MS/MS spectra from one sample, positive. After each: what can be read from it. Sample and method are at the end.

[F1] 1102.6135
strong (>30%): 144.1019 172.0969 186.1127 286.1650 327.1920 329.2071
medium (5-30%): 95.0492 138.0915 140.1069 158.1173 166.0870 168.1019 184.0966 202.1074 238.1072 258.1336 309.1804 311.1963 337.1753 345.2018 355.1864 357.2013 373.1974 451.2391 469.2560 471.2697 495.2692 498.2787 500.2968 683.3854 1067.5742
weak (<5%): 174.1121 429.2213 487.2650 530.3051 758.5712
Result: Mass differences fit H2O + NH3 to 1067.5742. Fragments with one fitting formula: 172.0969 C8H14NO3+, 168.1019 C9H14NO2+, 158.1173 C8H16NO2+, 144.1019 C7H14NO2+, 140.1069 C8H14NO+, 138.0915 C8H12NO+, 95.0492 C6H7O+. It comes off at 11.2 min.

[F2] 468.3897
strong (>30%): 89.0598 133.0859
medium (5-30%): 85.1013 [C6H13+] 177.1122 257.2476 [C16H33O2+] 283.1752 [C12H27O7+] 451.3629 [C24H51O7+]
weak (<5%): 97.1013 [C7H13+] 117.0910
Result: Ion C24H54NO7+, likely [M+NH4]+ of C24H50O7; structure open. Likely class: Organooxygen compounds. Confidence 0.82. It comes off at 10.9 min.
Candidates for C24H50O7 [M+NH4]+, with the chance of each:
  0.23 Hexaethylene glycol monododecyl ether, CCCCCCCCCCCCOCCOCCOCCOCCOCCOCCO
  0.05 CCCCCCCCCCC(C)OCCOCCOCCOCCOCCOCCO (in silico)
  0.72 something else

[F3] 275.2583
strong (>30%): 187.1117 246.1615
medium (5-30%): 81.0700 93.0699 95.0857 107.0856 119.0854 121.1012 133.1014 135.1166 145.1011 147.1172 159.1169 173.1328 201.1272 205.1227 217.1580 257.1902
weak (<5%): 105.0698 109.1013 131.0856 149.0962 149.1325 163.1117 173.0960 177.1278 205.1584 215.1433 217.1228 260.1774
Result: Composition C16H35O3+; not identified further. This scan alone may not settle the call. It comes off at 11.0 min.

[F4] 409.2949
strong (>30%): 89.0597 109.1011 [C8H13+] 195.1227 [C8H19O5+] 199.1116 [C14H15O+] 231.1591 [C12H23O4+] 265.1588 345.2429 [C22H33O3+] 391.2984
medium (5-30%): 81.0700 [C6H9+] 83.0858 [C6H11+] 85.1011 [C6H13+] 90.0631 93.0700 [C7H9+] 95.0855 [C7H11+] 97.0648 [C6H9O+] 97.1012 [C7H13+] 107.0854 [C8H11+] 119.0856 [C9H11+] 121.1009 123.1168 [C9H15+] 133.0858 133.1011 134.0895 135.1168 [C10H15+] 145.1013 153.1274 [C10H17O+] 163.1118 [C11H15O+] 173.0958 [C12H13O+] 183.1167 [C14H15+] 191.1065 [C12H15O2+] 196.1259 209.1335 223.1487 [C17H19+] 237.1271 289.2153 [C19H29O2+] 377.2688 [C23H37O4+]
Result: Ion C24H41O5+, likely [M+H]+ of C24H40O5; structure open. This scan alone may not settle the call. Confidence 0.84. It comes off at 11.3 min.

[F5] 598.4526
strong (>30%): 255.2317 [C16H31O2+]
medium (5-30%): 81.0701 [C6H9+] 85.0651 [C5H9O+] 89.0599 [C4H9O2+] 95.0493 [C6H7O+] 95.0856 [C7H11+] 105.0701 [C8H9+] 107.0856 [C8H11+] 109.0651 [C7H9O+] 109.1012 [C8H13+] 119.0858 [C9H11+] 121.1012 131.1066 [C7H15O2+] 133.1014 135.1167 [C10H15+] 149.1173 [C7H17O3+] 151.1117 [C10H15O+] 159.1171 [C12H15+] 163.1118 [C11H15O+] 236.1496 [C10H22NO5+]
weak (<5%): 83.0856 93.0700 [C7H9+] 97.0649 [C6H9O+] 99.0443 [C5H7O2+] 129.0909 131.0855 [C10H11+] 145.1015 145.1227 [C8H17O2+] 147.1166 [C11H15+] 149.0962 [C10H13O+] 153.0911 [C9H13O2+] 161.1319 [C12H17+] 165.0902 165.1276 [C11H17O+] 203.1650 [C11H23O3+] 213.1275 [C15H17O+]
Result: Ion C30H64NO10+, likely [M+NH4]+ of C30H60O10; structure open. This scan alone may not settle the call. Confidence 0.93. It comes off at 11.1 min.
Candidates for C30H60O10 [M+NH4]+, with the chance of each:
  0.24 CCCCCCCCCCCCCC(=O)OCCOCCOCCOCCOCCOCCOCCOCCO
  0.76 something else

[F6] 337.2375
strong (>30%): 221.1537 [C14H21O2+]
medium (5-30%): 89.0598 90.0630 151.0965 [C6H15O4+] 152.0999
weak (<5%): 85.0649 85.1013 [C6H13+] 133.0859 320.2877
Result: Ion C20H33O4+, likely [M+H]+ of C20H32O4; structure open. Confidence 0.89. It comes off at 10.9 min.

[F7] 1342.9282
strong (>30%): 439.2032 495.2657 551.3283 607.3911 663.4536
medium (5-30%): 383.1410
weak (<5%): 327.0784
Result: Ion formula probably C84H130NO8P2+. Another ion of the same compound would help confirm this. Much of the strong signal is not assigned to this ion. It comes off at 11.1 min.

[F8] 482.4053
strong (>30%): 89.0598 133.0859 283.1752 [C12H27O7+]
medium (5-30%): 81.0701 [C6H9+] 85.1013 [C6H13+] 109.1011 [C8H13+] 119.0856 [C9H11+] 177.1122 195.1225 [C8H19O5+] 239.1483 [C10H23O6+] 465.3786 [C25H53O7+]
weak (<5%): 83.0858 [C6H11+] 93.0700 [C7H9+] 95.0856 [C7H11+] 107.0858 109.0649 121.1012 123.1169 135.1168 145.1010 147.1167 165.1274 207.1380
Result: Ion C25H56NO7+, likely [M+NH4]+ of C25H52O7; structure open. Likely class: Organooxygen compounds. Confidence 0.89. It comes off at 11.1 min.
Candidates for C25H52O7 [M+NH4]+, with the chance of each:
  0.28 CCCCCCCCCCCCCOCCOCCOCCOCCOCCOCCO
  0.06 CCCCCCCCCCCC(C)OCCOCCOCCOCCOCCOCCO (in silico)
  0.66 something else

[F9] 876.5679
strong (>30%): 121.1012 149.0961 [C10H13O+] 167.1067 [C10H15O2+] 185.1172 [C10H17O3+] 287.1852 [C15H27O5+]
medium (5-30%): 83.0857 [C6H11+] 93.0700 [C7H9+] 107.0857 [C8H11+] 111.0805 [C7H11O+] 139.1117 [C9H15O+] 141.0909 [C8H13O2+] 269.1747 [C15H25O4+] 371.2054 [C19H31O7+] 435.2740 [C25H39O6+]
weak (<5%): 85.0650 109.0650 123.0802 125.0599 129.0913 213.1489 555.3525
Result: Ion formula probably C45H82NO15+. Confidence 0.82. It comes off at 11.2 min.

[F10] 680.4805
strong (>30%): 383.1408 [C22H24O4P+] 439.2032 [C26H32O4P+] 495.2658 [C30H40O4P+] 551.3282 [C34H48O4P+] 607.3907 [C38H56O4P+]
medium (5-30%): 327.0777 [C18H16O4P+] 663.4535 [C42H64O4P+]
Result: [M+NH4]+ of C42H63O4P, probably Tris(2,4-di-tert-butylphenyl)phosphate, CC(C)(C)c1ccc(OP(=O)(Oc2ccc(C(C)(C)C)cc2C(C)(C)C)Oc2ccc(C(C)(C)C)cc2C(C)(C)C)c(C(C)(C)C)c1. Likely class: Organic phosphoric acids and derivatives. Confidence 0.84. It comes off at 11.1 min.
Candidates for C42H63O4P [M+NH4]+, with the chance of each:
  0.84 Tris(2,4-di-tert-butylphenyl)phosphate, CC(C)(C)c1ccc(OP(=O)(Oc2ccc(C(C)(C)C)cc2C(C)(C)C)Oc2ccc(C(C)(C)C)cc2C(C)(C)C)c(C(C)(C)C)c1
  0.16 something else

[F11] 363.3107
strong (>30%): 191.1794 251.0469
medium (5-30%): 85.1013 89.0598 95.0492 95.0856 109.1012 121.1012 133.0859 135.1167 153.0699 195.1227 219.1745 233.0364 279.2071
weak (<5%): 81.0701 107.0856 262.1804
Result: Ion C20H43O5+, likely [M+H]+ of C20H42O5; structure open. Much of the strong signal is not assigned to this ion. It comes off at 10.9 min.

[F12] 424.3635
strong (>30%): 89.0597 133.0858
medium (5-30%): 85.1013 [C6H13+] 177.1121 239.1489 [C10H23O6+] 257.2475 407.3367 [C22H47O6+]
weak (<5%): 97.1012 [C7H13+] 107.0703 151.0965 [C6H15O4+] 195.1227
Result: [M+NH4]+ of C22H46O6; a weak lead is Laureth-5, CCCCCCCCCCCCOCCOCCOCCOCCOCCO or something close to it. Likely class: Organooxygen compounds. Confidence 0.54. It comes off at 10.9 min.
Candidates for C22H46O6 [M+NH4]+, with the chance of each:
  0.54 Laureth-5, CCCCCCCCCCCCOCCOCCOCCOCCOCCO
  0.46 something else

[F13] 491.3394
strong (>30%): 306.1254 [C16H21NO3P+] 362.1880 [C20H29NO3P+] 418.2504 [C24H37NO3P+] 474.3129 [C28H45NO3P+]
medium (5-30%): 250.0630 [C12H13NO3P+]
Result: Ion formula probably C28H48N2O3P+. Another ion of the same compound would help confirm this. Confidence 0.67. It comes off at 11.3 min.

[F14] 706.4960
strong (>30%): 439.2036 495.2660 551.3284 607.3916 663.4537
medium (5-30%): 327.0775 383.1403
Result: Formula candidates: C44H69NO4P+, score 0.08. It comes off at 11.1 min.

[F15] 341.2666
strong (>30%): 341.2671 [precursor]
medium (5-30%): 81.0701 [C6H9+] 83.0858 [C6H11+] 93.0700 [C7H9+] 95.0856 [C7H11+] 97.1015 [C7H13+] 105.0700 [C8H9+] 107.0855 [C8H11+] 109.0653 [C7H9O+] 109.1013 [C8H13+] 119.0857 [C9H11+] 121.1012 123.1170 [C9H15+] 133.1013 135.1175 [C10H15+] 137.0968 [C9H13O+] 145.1018 147.1169 [C11H15+] 159.1163
weak (<5%): 90.0553 111.1173 [C8H15+] 123.0806 125.0962 [C8H13O+] 131.0859 135.0807 149.0966 149.1330 [C11H17+] 157.1021 161.1334 [C12H17+] 173.1331 175.1122 185.1333 213.1278 283.2072 309.1884 323.2020
Result: [M+Na]+ of C18H38O4; a weak lead is Triethylene Glycol Monododecyl Ether, CCCCCCCCCCCCOCCOCCOCCO or something close to it. Likely class: Organooxygen compounds. Another ion of the same compound would help confirm this. Confidence 0.66. It comes off at 11.0 min.

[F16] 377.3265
strong (>30%): 89.0598 133.0859 195.1227 [C8H19O5+]
medium (5-30%): 81.0701 [C6H9+] 83.0857 [C6H11+] 85.1012 [C6H13+] 93.0697 [C7H9+] 95.0856 [C7H11+] 97.1012 [C7H13+] 107.0698 [C4H11O3+] 107.0854 [C8H11+] 109.1009 [C8H13+] 111.1167 [C8H15+] 123.1169 [C9H15+] 135.1167 [C10H15+] 149.0965 [C10H13O+] 151.0964 [C6H15O4+] 177.1119 359.2939 377.3278 [precursor]
weak (<5%): 99.0803 [C6H11O+] 119.0859 [C9H11+] 121.1010 125.0959 145.1010 147.1165 [C11H15+] 149.1325 159.1167 [C12H15+] 165.1271 173.1329 [C13H17+] 233.1526 289.2188
Result: [M+H]+ of C21H44O5; a weak lead is 2-[2-[2-(2-tridecoxyethoxy)ethoxy]ethoxy]ethanol, CCCCCCCCCCCCCOCCOCCOCCOCCO or something close to it. Likely class: Organooxygen compounds. Confidence 0.59. It comes off at 11.2 min.
Candidates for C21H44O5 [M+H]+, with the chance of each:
  0.59 2-[2-[2-(2-tridecoxyethoxy)ethoxy]ethoxy]ethanol, CCCCCCCCCCCCCOCCOCCOCCOCCO
  0.41 something else

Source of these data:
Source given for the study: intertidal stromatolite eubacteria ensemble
Mass spectrometer: Q Exactive
Sample metadata: material: pool water (dissolved organic matter); site: S7; setting: stromatolite barrage pool; method: C18 reverse phase, positive ESI, Q Exactive
Data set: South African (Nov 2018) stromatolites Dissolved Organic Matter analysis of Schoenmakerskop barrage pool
